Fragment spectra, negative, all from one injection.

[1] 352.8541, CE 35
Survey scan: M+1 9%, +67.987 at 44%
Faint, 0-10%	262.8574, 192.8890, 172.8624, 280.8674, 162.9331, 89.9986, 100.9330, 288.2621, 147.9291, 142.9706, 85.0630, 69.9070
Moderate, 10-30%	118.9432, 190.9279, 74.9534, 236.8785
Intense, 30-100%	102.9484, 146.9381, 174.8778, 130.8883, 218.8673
Likely inorganic or metal-containing ion. (p = 0.80). tR 113 s.

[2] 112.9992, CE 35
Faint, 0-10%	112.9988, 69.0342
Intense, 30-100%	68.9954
Composition C3HN2O3-; not identified further. Some main peaks are unassigned, so the spectrum may be mixed. The spectrum may be mixed. tR 110 s.

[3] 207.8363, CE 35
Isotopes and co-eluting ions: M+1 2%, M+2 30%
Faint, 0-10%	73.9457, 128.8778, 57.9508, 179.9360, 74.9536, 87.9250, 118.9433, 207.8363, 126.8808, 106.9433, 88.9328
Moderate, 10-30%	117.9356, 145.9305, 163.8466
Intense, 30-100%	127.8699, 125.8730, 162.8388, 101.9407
Likely inorganic or metal-containing ion. (p = 0.80). tR 113 s.

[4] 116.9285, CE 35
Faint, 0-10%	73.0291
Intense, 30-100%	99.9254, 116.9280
Likely inorganic or metal-containing ion. This scan alone may not settle the call. (p = 0.78). tR 109 s.

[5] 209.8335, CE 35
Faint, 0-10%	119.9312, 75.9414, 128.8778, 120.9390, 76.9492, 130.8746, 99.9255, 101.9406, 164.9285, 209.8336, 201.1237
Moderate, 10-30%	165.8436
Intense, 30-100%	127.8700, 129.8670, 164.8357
Likely inorganic or metal-containing ion. (p = 0.80). tR 108 s.

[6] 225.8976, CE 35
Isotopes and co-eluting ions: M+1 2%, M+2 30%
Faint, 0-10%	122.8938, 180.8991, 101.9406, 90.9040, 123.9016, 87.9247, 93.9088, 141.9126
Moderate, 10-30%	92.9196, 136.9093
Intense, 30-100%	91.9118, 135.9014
Likely inorganic or metal-containing ion. (p = 0.80). tR 111 s.

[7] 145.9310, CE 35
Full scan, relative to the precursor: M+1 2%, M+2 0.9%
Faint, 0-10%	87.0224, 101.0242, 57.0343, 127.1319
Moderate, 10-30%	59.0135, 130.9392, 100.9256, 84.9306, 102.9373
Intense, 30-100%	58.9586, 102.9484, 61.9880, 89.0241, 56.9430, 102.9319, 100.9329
Likely inorganic or metal-containing ion. (p = 0.80). tR 109 s.

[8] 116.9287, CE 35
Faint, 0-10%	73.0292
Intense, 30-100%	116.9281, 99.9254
Likely inorganic or metal-containing ion. This scan alone may not settle the call. (p = 0.78). tR 113 s.

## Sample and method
Species: Homo sapiens
Instrument: Thermo Orbitrap Fusion Lumos Tribrid
Study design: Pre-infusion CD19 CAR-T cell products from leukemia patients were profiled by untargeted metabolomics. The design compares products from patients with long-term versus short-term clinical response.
Clinical group: leukemia
Material: pre-infusion CD19 CAR-T cells
Method: reversed-phase negative mode
Run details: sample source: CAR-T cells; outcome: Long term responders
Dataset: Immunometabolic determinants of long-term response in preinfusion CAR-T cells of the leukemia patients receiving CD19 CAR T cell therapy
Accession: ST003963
